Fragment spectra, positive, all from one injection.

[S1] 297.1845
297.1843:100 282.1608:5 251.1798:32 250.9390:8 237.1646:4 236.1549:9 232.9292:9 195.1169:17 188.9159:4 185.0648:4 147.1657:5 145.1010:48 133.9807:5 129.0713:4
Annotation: Best ion formula, uncertain: C20H25O2+. Confidence 0.76. RT = 263 s.
Possible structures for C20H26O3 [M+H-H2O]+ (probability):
  Aquilarabietic acid H, C=C(C)c1ccc2c(c1)C(O)CC1C(C)(C(=O)O)CCCC21C (6%)
  CC1=C(C(=O)O)CCC2(C)c3ccc(C(C)(C)O)cc3CCC12 (4%)
  something else (90%)
Annotated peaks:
  145.1010 C11H13+
  195.1169 C15H15+
  236.1549 C18H20+•
  237.1646 C18H21+ loss of C2H4O2
  251.1798 C19H23+ loss of CH2O2
  282.1608 C19H22O2+•
  297.1843 C20H25O2+ precursor

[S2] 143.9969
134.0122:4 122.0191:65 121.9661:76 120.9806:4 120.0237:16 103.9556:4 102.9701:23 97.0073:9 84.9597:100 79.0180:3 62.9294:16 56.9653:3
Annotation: Likely inorganic or metal-containing ion. This scan alone may not settle the call. Confidence 0.78. RT = 265 s

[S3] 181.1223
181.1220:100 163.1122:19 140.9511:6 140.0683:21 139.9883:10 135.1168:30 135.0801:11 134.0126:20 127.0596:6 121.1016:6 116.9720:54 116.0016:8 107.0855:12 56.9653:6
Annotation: The ion is C11H17O2+. RT = 266 s

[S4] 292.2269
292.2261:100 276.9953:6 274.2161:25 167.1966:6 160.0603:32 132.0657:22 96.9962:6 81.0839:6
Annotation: Best ion formula, uncertain: C18H30NO2+. RT = 266 s

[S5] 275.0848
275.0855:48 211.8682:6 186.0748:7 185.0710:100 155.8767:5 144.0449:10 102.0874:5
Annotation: Tentative formulas, best first: C14H15N2O2S+ 0.47. RT = 269 s

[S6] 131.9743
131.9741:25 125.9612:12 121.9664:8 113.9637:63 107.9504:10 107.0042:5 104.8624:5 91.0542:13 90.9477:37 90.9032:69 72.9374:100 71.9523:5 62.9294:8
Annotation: Likely inorganic or metal-containing ion. Confidence 0.80. RT = 270 s

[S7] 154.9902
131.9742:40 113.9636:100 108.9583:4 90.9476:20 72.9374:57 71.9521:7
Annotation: Likely inorganic or metal-containing ion. Confidence 0.80. RT = 272 s

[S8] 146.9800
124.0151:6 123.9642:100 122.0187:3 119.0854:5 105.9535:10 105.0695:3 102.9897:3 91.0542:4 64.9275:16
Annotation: Likely inorganic or metal-containing ion. Confidence 0.80. RT = 274 s

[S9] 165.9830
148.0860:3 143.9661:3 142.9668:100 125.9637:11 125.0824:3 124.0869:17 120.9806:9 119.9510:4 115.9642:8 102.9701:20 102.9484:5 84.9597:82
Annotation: Likely inorganic or metal-containing ion. Confidence 0.80. RT = 275 s

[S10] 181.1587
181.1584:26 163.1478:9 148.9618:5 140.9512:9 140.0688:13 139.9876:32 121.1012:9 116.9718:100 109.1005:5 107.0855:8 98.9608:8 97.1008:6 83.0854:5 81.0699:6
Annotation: The ion is C12H21O+. Much of the strong signal is not assigned to this ion. RT = 279 s

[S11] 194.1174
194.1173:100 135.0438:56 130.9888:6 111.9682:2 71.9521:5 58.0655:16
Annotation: Tentatively (4-carboxyphenyl)methyl-trimethylazanium, C[N+](C)(C)Cc1ccc(C(=O)O)cc1 (C11H16NO2, [M]+). Confidence 0.57. RT = 280 s.
Possible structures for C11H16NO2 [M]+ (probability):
  (4-carboxyphenyl)methyl-trimethylazanium, C[N+](C)(C)Cc1ccc(C(=O)O)cc1 (57%)
  (3-carboxyphenyl)methyl-trimethylazanium, C[N+](C)(C)Cc1cccc(C(=O)O)c1 (6%)
  something else (37%)
Annotated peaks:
  58.0655 C3H8N+
  135.0438 C8H7O2+ loss of C3H9N
  194.1173 C11H16NO2+ precursor

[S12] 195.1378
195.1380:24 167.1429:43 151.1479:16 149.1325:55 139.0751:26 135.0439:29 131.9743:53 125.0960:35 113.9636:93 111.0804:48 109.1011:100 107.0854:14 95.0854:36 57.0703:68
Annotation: Ion C12H19O2+, likely [M+H]+ of C12H18O2; structure open. Confidence 0.73. RT = 287 s.
Annotated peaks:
  57.0703 C4H9+
  95.0854 C7H11+
  107.0854 C8H11+ loss of C4H8O2
  109.1011 C8H13+ loss of C4H6O2
  111.0804 C7H11O+ loss of C5H8O
  125.0960 C8H13O+ loss of C4H6O
  139.0751 C8H11O2+ loss of C4H8
  149.1325 C11H17+ loss of CH2O2
  151.1479 C11H19+ loss of CO2
  167.1429 C11H19O+ loss of CO
  195.1380 C12H19O2+ precursor

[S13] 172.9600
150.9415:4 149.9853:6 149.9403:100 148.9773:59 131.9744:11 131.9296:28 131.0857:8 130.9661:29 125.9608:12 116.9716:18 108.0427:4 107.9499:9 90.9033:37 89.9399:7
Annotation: Likely inorganic or metal-containing ion. Confidence 0.80. RT = 287 s

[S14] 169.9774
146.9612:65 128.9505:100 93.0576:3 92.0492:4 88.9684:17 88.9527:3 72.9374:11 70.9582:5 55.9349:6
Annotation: Likely inorganic or metal-containing ion. Confidence 0.80. RT = 289 s

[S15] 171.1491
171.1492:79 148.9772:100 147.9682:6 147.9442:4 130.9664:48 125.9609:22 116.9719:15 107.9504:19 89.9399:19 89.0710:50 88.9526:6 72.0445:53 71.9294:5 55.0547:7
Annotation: Best ion formula, uncertain: C9H19N2O+. Much of the strong signal is not assigned to this ion. RT = 291 s

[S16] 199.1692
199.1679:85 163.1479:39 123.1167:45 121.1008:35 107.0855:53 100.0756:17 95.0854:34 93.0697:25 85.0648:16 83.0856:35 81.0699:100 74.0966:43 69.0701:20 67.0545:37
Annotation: Ion C12H23O2+, likely [M+H]+ of C12H22O2; structure open. Confidence 0.88. RT = 293 s.
Annotated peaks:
  67.0545 C5H7+
  69.0701 C5H9+
  81.0699 C6H9+
  83.0856 C6H11+
  85.0648 C5H9O+
  93.0697 C7H9+
  95.0854 C7H11+
  107.0855 C8H11+ loss of C4H12O2
  121.1008 C9H13+ loss of C3H10O2
  123.1167 C9H15+ loss of C3H8O2
  163.1479 C12H19+ loss of 2 H2O
  199.1679 C12H23O2+ precursor

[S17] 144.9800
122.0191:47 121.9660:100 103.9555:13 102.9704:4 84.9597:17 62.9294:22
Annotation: Likely inorganic or metal-containing ion. Confidence 0.80. RT = 296 s

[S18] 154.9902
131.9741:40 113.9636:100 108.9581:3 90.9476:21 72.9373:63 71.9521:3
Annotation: Likely inorganic or metal-containing ion. Confidence 0.80. RT = 305 s

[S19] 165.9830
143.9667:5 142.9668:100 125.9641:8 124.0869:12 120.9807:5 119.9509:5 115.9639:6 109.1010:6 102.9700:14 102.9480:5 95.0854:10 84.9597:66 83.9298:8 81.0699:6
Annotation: Likely inorganic or metal-containing ion. This scan alone may not settle the call. Confidence 0.78. RT = 306 s

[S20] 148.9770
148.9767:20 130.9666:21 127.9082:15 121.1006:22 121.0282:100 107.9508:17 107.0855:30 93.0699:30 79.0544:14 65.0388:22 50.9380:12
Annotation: Probably not a sample metabolite as such: iron adduct ion, FeC2H7NO3+. This scan alone may not settle the call. Confidence 0.92. RT = 306 s

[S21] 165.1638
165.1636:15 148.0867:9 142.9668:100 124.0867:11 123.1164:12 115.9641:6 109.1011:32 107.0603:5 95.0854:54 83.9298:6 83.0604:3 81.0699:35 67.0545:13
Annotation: Best ion formula, uncertain: C12H21+. Confidence 0.62. RT = 307 s.
Annotated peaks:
  67.0545 C5H7+ loss of C7H14
  81.0699 C6H9+ loss of C6H12
  95.0854 C7H11+ loss of C5H10
  109.1011 C8H13+ loss of C4H8
  123.1164 C9H15+ loss of C3H6
  165.1636 C12H21+ precursor

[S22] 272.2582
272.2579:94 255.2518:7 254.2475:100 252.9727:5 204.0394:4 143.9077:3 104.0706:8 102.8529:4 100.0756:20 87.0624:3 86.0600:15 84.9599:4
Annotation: Ion C16H34NO2+, likely [M+H]+ of C16H33NO2; structure open. Confidence 0.79. RT = 308 s.
Possible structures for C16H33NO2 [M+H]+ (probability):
  CCCCCCCCCCCCN1CCOC(O)C1 (in silico) (11%)
  something else (89%)
Annotated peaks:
  86.0600 C4H8NO+
  100.0756 C5H10NO+
  104.0706 C4H10NO2+
  254.2475 C16H32NO+ loss of H2O
  272.2579 C16H34NO2+ precursor

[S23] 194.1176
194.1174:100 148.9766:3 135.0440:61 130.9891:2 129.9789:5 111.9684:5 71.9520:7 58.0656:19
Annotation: The ion is C11H16NO2+. This scan alone may not settle the call. Confidence 0.97. RT = 311 s.
Possible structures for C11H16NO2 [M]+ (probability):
  (4-carboxyphenyl)methyl-trimethylazanium, C[N+](C)(C)Cc1ccc(C(=O)O)cc1 (47%)
  something else (53%)
Annotated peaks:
  58.0656 C3H8N+
  135.0440 C8H7O2+ loss of C3H9N
  194.1174 C11H16NO2+ precursor

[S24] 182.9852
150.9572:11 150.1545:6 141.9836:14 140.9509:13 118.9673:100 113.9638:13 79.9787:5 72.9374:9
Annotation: Likely inorganic or metal-containing ion. Confidence 0.80. RT = 312 s

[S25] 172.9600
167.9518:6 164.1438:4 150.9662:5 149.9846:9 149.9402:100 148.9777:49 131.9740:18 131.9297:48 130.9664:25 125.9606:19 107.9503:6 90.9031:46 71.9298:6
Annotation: Likely inorganic or metal-containing ion. Confidence 0.80. RT = 319 s

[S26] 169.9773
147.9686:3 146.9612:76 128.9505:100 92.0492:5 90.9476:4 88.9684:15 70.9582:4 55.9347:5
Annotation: Likely inorganic or metal-containing ion. Confidence 0.80. RT = 322 s

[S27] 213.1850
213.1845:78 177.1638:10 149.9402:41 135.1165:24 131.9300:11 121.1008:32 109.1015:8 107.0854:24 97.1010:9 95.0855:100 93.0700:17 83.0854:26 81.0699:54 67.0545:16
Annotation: Ion C13H25O2+, likely [M+H]+ of C13H24O2; structure open. Confidence 0.85. RT = 322 s.
Annotated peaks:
  67.0545 C5H7+
  81.0699 C6H9+
  83.0854 C6H11+
  93.0700 C7H9+
  95.0855 C7H11+
  97.1010 C7H13+
  107.0854 C8H11+
  109.1015 C8H13+
  135.1165 C10H15+ loss of C3H10O2
  177.1638 C13H21+ loss of 2 H2O
  213.1845 C13H25O2+ precursor

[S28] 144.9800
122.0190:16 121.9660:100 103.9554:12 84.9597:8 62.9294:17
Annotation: Likely inorganic or metal-containing ion. Confidence 0.80. RT = 326 s

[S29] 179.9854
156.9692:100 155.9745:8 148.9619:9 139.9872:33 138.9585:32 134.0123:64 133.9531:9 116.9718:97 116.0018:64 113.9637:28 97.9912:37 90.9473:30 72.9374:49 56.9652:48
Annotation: Likely inorganic or metal-containing ion. Confidence 0.80. RT = 328 s

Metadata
Organism or sample type: Mus musculus
MS platform: Q Exactive
Treatment: vehicle (borate-buffered saline)
Material: blood plasma
Method: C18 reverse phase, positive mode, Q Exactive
Latitude and longitude as deposited: 40.10 N, 107.25 W
Setting: chronic disruption of rhythms
Strain: C57BL/6N
Time: day 64
Social defeat: yes
Study: ONR Primary - plasma
